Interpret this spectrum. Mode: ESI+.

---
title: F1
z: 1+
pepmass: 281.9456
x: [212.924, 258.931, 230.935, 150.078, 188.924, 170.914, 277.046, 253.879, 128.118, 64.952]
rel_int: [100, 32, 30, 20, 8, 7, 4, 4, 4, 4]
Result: Reads as inorganic or metal-containing ion. Estimated probability 0.80. RT 25 s.

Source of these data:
Source: Mus musculus
Instrument: Q Exactive
Preparation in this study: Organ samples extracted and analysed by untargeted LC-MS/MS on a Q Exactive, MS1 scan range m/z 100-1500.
Sample metadata: sex: female; material: blood
Project: ABX 3D Mouse Plates 22-28
